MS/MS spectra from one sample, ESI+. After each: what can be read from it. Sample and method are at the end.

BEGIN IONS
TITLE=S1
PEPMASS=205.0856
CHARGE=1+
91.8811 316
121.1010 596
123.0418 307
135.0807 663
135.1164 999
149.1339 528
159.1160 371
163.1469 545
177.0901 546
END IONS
Ion formula probably C12H13O3+. This scan alone may not settle the call. RT = 18.9 min

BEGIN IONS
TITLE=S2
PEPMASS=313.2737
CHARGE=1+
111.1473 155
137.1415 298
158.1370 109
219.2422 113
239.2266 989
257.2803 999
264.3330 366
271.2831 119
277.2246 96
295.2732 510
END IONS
The ion is C19H37O3+. This scan alone may not settle the call. RT = 19.4 min

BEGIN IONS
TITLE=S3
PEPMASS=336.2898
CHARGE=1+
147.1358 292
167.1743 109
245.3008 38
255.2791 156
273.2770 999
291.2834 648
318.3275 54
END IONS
The ion is C21H38NO2+. Some main peaks are unassigned, so the spectrum may be mixed. RT = 18.0 min

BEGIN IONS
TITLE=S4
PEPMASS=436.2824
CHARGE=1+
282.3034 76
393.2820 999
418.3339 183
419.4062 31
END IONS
The ion is C21H43NO6P+. This scan alone may not settle the call. Some main peaks are unassigned, so the spectrum may be mixed. RT = 19.4 min

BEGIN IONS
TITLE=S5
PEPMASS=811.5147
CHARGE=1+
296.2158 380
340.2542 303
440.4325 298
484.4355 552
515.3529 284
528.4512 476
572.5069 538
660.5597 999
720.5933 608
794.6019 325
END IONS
Ion formula probably C39H80KO14+. Another ion of the same compound would help confirm this. RT = 17.7 min

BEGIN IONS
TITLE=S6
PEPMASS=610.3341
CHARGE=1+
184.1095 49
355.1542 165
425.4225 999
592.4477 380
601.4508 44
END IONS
Reads as siloxane background ion. This scan alone may not settle the call. RT = 19.5 min

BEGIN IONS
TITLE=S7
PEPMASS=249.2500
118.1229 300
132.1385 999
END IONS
No formula scored well. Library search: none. RT = 18.8 min

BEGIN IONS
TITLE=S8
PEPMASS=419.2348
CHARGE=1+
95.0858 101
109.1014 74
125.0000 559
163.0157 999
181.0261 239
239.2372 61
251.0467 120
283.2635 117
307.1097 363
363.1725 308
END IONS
Precursor loses C4H8 to 363.1725. Fragments with one fitting formula: 109.1014 C8H13+, 95.0858 C7H11+. No formula scored well. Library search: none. RT = 18.9 min

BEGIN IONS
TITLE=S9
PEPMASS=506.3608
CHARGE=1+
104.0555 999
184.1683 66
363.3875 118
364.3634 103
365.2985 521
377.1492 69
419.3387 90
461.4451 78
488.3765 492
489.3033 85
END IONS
The ion is C26H53NO6P+. This scan alone may not settle the call. RT = 18.4 min

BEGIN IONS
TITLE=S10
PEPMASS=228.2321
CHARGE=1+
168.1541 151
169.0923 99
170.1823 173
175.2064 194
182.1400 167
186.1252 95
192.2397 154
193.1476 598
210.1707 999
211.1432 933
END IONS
Ion formula probably C14H30NO+. Some main peaks are unassigned, so the spectrum may be mixed. RT = 19.2 min

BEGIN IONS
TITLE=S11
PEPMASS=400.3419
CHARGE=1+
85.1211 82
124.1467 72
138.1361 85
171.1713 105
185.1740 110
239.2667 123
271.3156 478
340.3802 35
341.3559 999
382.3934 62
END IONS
Ion formula probably C23H46NO4+. RT = 18.3 min

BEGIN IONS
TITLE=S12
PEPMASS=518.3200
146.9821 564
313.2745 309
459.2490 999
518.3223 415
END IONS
C24H50NNaO7P+; most likely C24H50NO7P as [M+Na]+. No structure assigned. Class: Glycerophospholipids. RT = 17.5 min.
Peak assignments: 146.9821 = C2H5NaO4P+; 313.2745 = C19H37O3+; 459.2490 = C21H41NaO7P+ (loss of C3H9N); 518.3223 = C24H50NNaO7P+ precursor

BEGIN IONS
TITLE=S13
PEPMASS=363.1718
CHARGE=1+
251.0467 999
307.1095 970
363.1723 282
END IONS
Ion formula probably C20H28O4P+. Class: Organic phosphoric acids and derivatives. RT = 18.9 min.
Peak assignments: 251.0467 = C12H12O4P+; 307.1095 = C16H20O4P+ (loss of C4H8); 363.1723 = C20H28O4P+ precursor
Ranked candidates for C20H27O4P [M+H]+: bis(4-tert-butylphenyl) hydrogen phosphate, CC(C)(C)c1ccc(OP(=O)(O)Oc2ccc(C(C)(C)C)cc2)cc1: 0.23; bis(2-tert-butylphenyl) hydrogen phosphate, CC(C)(C)c1ccccc1OP(=O)(O)Oc1ccccc1C(C)(C)C: 0.08; other: 0.69

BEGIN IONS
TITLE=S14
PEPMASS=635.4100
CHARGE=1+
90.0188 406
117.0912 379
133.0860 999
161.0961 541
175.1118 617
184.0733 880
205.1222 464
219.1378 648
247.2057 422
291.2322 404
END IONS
Formula candidates: C43H55O4+, score 0.10. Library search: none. RT = 19.2 min

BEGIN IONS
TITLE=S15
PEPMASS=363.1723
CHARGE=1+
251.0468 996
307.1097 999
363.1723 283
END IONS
Ion formula probably C20H28O4P+. Class: Organic phosphoric acids and derivatives. RT = 17.6 min.
Peak assignments: 251.0468 = C12H12O4P+; 307.1097 = C16H20O4P+ (loss of C4H8); 363.1723 = C20H28O4P+ precursor
Ranked candidates for C20H27O4P [M+H]+: bis(4-tert-butylphenyl) hydrogen phosphate, CC(C)(C)c1ccc(OP(=O)(O)Oc2ccc(C(C)(C)C)cc2)cc1: 0.23; bis(2-tert-butylphenyl) hydrogen phosphate, CC(C)(C)c1ccccc1OP(=O)(O)Oc1ccccc1C(C)(C)C: 0.08; other: 0.69

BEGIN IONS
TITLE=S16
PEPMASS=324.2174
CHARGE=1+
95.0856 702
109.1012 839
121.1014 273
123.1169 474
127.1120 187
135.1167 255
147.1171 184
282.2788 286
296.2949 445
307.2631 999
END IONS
Fragments with one fitting formula: 147.1171 C11H15+, 135.1167 C10H15+, 123.1169 C9H15+, 121.1014 C9H13+, 109.1012 C8H13+, 95.0856 C7H11+. No formula scored well. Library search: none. RT = 18.4 min

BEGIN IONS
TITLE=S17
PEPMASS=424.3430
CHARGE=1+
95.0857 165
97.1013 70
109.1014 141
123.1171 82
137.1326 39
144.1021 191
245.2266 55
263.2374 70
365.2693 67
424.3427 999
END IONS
Ion formula probably C25H46NO4+. RT = 18.3 min.
Peak assignments: 95.0857 = C7H11+; 97.1013 = C7H13+; 109.1014 = C8H13+; 123.1171 = C9H15+; 137.1326 = C10H17+; 144.1021 = C7H14NO2+; 245.2266 = C18H29+; 263.2374 = C18H31O+; 365.2693 = C22H37O4+ (loss of C3H9N); 424.3427 = C25H46NO4+ precursor

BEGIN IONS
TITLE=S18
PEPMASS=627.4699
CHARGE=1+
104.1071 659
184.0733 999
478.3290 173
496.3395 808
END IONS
C31H68N2O8P+; most likely C31H64NO8P as [M+NH4]+. No structure assigned. Class: Glycerophospholipids. RT = 18.7 min.
Peak assignments: 104.1071 = C5H14NO+; 184.0733 = C5H15NO4P+; 496.3395 = C24H51NO7P+
Ranked candidates for C31H64NO8P [M+NH4]+: CCCCCCCCCCCCCCCC(=O)OCC(COP(=O)([O-])OCC[N+](C)(C)C)OC(O)CCCCCC (in silico): 0.07; CCCCCCCCCCCCCCCC(=O)OCC(COP(=O)([O-])OCC[N+](C)(C)C)OCCCCCCCO (in silico): 0.06; other: 0.87

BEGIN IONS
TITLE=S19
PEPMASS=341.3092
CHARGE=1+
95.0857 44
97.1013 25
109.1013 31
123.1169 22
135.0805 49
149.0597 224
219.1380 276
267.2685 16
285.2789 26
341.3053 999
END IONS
Fragments with one fitting formula: 123.1169 C9H15+, 109.1013 C8H13+, 97.1013 C7H13+, 95.0857 C7H11+. No formula scored well. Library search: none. RT = 18.1 min

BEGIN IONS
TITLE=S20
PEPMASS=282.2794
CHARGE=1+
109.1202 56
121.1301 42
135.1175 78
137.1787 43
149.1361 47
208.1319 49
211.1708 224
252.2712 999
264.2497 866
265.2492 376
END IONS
The ion is C18H36NO+. RT = 19.3 min

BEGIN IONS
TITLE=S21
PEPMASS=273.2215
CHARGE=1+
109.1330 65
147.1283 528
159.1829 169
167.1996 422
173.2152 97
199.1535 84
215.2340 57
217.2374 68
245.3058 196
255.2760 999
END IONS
The ion is C19H29O+. This scan alone may not settle the call. Some main peaks are unassigned, so the spectrum may be mixed. RT = 17.9 min

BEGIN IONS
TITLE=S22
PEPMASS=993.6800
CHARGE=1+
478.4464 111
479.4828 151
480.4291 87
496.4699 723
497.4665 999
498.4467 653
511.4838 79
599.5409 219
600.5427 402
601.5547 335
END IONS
Ion formula probably C48H101N2O14P2+. What was isolated is the M+2 isotope of that ion. RT = 18.6 min

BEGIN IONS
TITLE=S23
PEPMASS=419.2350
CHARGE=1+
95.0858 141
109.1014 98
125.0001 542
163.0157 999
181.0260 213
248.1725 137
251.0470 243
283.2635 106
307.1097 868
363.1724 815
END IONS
Precursor loses C4H8 to 363.1724. Fragments with one fitting formula: 109.1014 C8H13+, 95.0858 C7H11+. No formula scored well. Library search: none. RT = 17.7 min

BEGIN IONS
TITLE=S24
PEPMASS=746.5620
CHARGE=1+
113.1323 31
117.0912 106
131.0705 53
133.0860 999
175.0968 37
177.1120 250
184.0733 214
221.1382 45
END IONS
[M+NH4]+ of C37H76O13; a weak lead is CCCCCCCCCCCCCOCCOCCOCCOCCOCCOCCOCCOCCOCCOCCOCCOCCO or something close to it. Class: Organooxygen compounds. RT = 17.9 min.
Peak assignments: 117.0912 = C6H13O2+; 131.0705 = C6H11O3+; 133.0860 = C6H13O3+; 177.1120 = C8H17O4+; 221.1382 = C10H21O5+
Ranked candidates for C37H76O13 [M+NH4]+: CCCCCCCCCCCCCOCCOCCOCCOCCOCCOCCOCCOCCOCCOCCOCCOCCO: 0.18; CC(C)CCCCCCCCCCOCCOCCOCCOCCOCCOCCOCCOCCOCCOCCOCCOCCO: 0.06; other: 0.76

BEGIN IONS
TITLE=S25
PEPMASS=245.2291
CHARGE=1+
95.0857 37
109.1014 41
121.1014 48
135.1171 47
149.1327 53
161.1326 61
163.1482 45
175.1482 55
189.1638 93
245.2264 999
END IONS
No formula scored well. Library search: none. RT = 18.2 min

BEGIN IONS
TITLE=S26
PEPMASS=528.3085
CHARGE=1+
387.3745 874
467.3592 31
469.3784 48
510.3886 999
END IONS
The ion is C27H47NO7P+. This scan alone may not settle the call. Some main peaks are unassigned, so the spectrum may be mixed. RT = 17.4 min

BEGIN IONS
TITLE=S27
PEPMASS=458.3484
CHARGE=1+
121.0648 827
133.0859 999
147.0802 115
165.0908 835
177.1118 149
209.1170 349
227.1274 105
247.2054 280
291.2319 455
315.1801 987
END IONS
[M+NH4]+ of C25H44O6; a weak lead is CCCCCCC(C)(C)c1ccc(OCCOCCOCCOCCOCCO)cc1 or something close to it. Class: Benzene and substituted derivatives. RT = 17.5 min.
Peak assignments: 121.0648 = C8H9O+; 147.0802 = C10H11O+; 165.0908 = C10H13O2+; 209.1170 = C12H17O3+; 227.1274 = C12H19O4+; 247.2054 = C17H27O+; 315.1801 = C16H27O6+
Ranked candidates for C25H44O6 [M+NH4]+: CCCCCCC(C)(C)c1ccc(OCCOCCOCCOCCOCCO)cc1: 0.26; CCCCCCCCCc1ccc(OCCOCCOCCOCCOCCO)cc1: 0.11; CCCCCC(C)(CC)c1ccc(OCCOCCOCCOCCOCCO)cc1: 0.04; CCC(C)CCC(CC)c1ccc(OCCOCCOCCOCCOCCO)cc1: 0.04; other: 0.55

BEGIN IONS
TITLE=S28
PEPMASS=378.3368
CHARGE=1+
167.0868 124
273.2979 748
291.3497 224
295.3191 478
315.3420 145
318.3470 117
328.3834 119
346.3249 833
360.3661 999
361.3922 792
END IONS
Ion formula probably C24H44NO2+. Some main peaks are unassigned, so the spectrum may be mixed. RT = 18.0 min

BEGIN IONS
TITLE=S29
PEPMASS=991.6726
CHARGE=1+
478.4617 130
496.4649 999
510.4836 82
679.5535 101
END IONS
Ion formula probably C48H101N2O14P2+. This scan alone may not settle the call. RT = 17.6 min.
Peak assignments: 478.4617 = C31H60NO2+; 679.5535 = C38H81O5P2+

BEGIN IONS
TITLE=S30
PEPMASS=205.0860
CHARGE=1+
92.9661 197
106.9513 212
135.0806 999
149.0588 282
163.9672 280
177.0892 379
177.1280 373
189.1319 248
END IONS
Ion formula probably C12H13O3+. RT = 17.9 min

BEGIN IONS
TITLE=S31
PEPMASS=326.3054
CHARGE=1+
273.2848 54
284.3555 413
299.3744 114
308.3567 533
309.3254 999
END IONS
The ion is C20H40NO2+. RT = 19.5 min

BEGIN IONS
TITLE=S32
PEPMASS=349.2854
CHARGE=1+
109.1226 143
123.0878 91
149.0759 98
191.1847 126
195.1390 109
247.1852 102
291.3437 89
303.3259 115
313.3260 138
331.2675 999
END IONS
Ion formula probably C21H37N2O2+. Some main peaks are unassigned, so the spectrum may be mixed. RT = 17.9 min

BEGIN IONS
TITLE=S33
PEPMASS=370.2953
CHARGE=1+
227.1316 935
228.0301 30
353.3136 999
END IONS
The ion is C21H40NO4+. This scan alone may not settle the call. Some main peaks are unassigned, so the spectrum may be mixed. RT = 17.7 min

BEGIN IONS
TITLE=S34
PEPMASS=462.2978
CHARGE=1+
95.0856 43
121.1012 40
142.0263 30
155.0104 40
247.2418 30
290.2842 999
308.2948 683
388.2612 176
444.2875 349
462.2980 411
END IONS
Probably LPE O-18:3, C23H44NO6P, as [M+H]+. RT = 19.0 min.
Peak assignments: 95.0856 = C7H11+; 290.2842 = C20H36N+; 308.2948 = C20H38NO+; 388.2612 = C20H39NO4P+ (loss of C3H6O2); 444.2875 = C23H43NO5P+ (loss of H2O); 462.2980 = C23H45NO6P+ precursor

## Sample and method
Organism: Mus musculus; MERS coronavirus
Instrument: LTQ Orbitrap Velos
This injection: material: lung; method: lipidomics LC-MS/MS positive mode, LTQ Orbitrap Velos, HSS T3; treatment: icMERS-CoV MA1 infection, 5x10^4 pfu; time: day 2; dose: 5x10^4 pfu; strain: C57BL/6J-hDPP4
Study: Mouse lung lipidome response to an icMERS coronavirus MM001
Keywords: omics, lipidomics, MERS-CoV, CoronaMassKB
